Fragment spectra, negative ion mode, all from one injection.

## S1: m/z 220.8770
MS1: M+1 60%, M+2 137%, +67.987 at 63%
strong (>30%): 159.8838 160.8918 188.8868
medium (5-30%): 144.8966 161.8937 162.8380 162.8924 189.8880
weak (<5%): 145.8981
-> Likely inorganic or metal-containing ion. Retention time: 37.5 min. CE 21.5.

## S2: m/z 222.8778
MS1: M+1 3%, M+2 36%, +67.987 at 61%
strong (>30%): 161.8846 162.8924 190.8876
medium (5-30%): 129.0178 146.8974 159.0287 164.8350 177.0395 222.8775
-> Likely inorganic or metal-containing ion. Retention time: 37.5 min. CE 21.5.

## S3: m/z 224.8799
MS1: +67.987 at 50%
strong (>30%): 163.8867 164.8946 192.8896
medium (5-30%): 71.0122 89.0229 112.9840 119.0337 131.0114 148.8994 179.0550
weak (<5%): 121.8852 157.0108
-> Likely inorganic or metal-containing ion. Retention time: 37.5 min. CE 21.5.

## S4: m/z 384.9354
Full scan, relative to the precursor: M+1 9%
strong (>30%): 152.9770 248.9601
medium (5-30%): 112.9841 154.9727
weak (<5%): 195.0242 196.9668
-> Likely inorganic or metal-containing ion. Retention time: 37.5 min. CE 21.5.

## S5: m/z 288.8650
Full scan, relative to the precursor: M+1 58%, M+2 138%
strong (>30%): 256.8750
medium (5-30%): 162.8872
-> Likely inorganic or metal-containing ion. This scan alone may not settle the call. Retention time: 37.5 min. CE 21.5.

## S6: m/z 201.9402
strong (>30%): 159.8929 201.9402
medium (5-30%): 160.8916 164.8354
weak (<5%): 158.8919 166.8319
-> Likely inorganic or metal-containing ion. Retention time: 37.4 min. CE 21.5.

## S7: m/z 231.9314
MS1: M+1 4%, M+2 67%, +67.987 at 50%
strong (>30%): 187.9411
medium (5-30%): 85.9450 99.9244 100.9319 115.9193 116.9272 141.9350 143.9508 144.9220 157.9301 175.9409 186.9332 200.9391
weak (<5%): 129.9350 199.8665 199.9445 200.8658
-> Likely inorganic or metal-containing ion. Retention time: 37.5 min. CE 21.5.

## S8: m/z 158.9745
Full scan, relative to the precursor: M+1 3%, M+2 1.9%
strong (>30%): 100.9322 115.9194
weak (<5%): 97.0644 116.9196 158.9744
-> Likely inorganic or metal-containing ion. Retention time: 37.4 min. CE 21.5.

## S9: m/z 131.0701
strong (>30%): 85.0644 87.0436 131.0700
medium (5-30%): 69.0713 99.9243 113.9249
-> Precursor loses CH2O2 to 85.0644. The spectrum may be mixed. Retention time: 37.5 min. CE 21.5.

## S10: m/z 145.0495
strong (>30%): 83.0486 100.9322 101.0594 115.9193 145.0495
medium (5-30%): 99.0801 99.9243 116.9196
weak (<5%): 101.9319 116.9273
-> Likely inorganic or metal-containing ion. This scan alone may not settle the call. The spectrum may be mixed. Retention time: 37.5 min. CE 21.5.

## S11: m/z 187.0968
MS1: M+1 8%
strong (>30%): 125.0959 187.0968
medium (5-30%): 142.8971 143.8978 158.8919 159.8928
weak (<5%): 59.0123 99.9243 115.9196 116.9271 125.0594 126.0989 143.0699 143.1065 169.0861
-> Likely inorganic or metal-containing ion. This scan alone may not settle the call. Retention time: 37.4 min. CE 21.5.

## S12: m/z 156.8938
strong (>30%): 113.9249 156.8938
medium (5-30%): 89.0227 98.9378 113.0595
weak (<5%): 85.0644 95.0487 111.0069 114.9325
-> Likely inorganic or metal-containing ion. The spectrum may be mixed. Retention time: 37.5 min. CE 21.5.

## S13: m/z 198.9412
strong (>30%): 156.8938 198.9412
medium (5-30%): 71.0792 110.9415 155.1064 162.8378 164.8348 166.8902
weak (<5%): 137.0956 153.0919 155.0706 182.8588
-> Likely inorganic or metal-containing ion. The spectrum may be mixed. Retention time: 37.5 min. CE 21.5.

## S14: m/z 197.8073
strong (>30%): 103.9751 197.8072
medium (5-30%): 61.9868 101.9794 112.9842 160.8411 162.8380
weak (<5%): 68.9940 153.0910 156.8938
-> Likely inorganic or metal-containing ion. The spectrum may be mixed. Retention time: 37.4 min. CE 21.5.

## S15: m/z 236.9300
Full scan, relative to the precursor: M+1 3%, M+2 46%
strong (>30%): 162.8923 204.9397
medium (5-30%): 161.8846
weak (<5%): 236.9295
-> Likely inorganic or metal-containing ion. Retention time: 37.5 min. CE 21.5.

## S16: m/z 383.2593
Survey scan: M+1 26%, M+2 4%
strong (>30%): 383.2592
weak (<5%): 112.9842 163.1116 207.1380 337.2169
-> Ion formula C25H35O3-; adduct and structure open. This scan alone may not settle the call. Retention time: 37.5 min. CE 21.5.

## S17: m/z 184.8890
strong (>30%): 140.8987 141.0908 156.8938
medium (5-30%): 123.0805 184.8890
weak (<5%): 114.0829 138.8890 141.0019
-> Precursor loses CO to 156.8938, CO2 to 140.8987. The spectrum may be mixed. Retention time: 37.5 min. CE 21.5.

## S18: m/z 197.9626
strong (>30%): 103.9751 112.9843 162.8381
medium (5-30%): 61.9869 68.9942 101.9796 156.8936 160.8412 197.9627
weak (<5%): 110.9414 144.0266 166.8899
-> Likely inorganic or metal-containing ion. The spectrum may be mixed. Retention time: 37.4 min. CE 21.5.

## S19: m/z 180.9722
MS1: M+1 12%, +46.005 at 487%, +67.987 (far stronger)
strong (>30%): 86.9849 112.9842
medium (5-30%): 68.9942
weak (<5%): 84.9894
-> Likely inorganic or metal-containing ion. Retention time: 37.5 min. CE 21.5.

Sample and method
Sample origin: Solanum lycopersicum
Mass spectrometer: Thermo Q Exactive Plus Orbitrap
Preparation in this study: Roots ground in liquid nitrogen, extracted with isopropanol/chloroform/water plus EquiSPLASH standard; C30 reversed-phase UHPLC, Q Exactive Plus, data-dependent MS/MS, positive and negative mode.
Sample metadata: strain: Moneymaker; extract: isopropanol/chloroform/methanol lipid extraction; method: C30 reversed phase, negative mode; treatment: control (no waterlogging); material: roots
Study: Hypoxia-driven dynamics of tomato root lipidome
